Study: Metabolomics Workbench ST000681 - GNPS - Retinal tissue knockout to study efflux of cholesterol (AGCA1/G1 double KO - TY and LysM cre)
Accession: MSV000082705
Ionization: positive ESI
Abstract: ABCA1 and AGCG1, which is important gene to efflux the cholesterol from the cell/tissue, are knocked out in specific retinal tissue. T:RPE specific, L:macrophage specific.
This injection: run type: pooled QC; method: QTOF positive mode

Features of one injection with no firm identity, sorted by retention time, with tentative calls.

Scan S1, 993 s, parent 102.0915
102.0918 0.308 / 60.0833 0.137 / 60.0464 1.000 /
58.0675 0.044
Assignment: Best ion formula, uncertain: C5H12NO+. Some main peaks are unassigned, so the spectrum may be mixed.

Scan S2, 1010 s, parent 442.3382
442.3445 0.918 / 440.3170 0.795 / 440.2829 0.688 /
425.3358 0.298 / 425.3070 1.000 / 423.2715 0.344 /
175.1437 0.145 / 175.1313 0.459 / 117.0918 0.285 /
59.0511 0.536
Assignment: Fragments with one fitting formula: 117.0918 C6H13O2+.

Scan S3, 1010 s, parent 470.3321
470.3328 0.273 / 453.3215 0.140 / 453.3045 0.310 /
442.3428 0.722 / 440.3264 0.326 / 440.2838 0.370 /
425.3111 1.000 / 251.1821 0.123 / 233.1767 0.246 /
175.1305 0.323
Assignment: Precursor loses NH3 to 453.3045, CH3NO to 425.3111.

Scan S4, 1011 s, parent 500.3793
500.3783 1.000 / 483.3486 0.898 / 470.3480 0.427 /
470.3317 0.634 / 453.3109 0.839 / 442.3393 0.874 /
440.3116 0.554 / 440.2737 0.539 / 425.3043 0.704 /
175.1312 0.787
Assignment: Best ion formula, uncertain: C24H54NO9+. This spectrum alone may not be enough to confirm it.
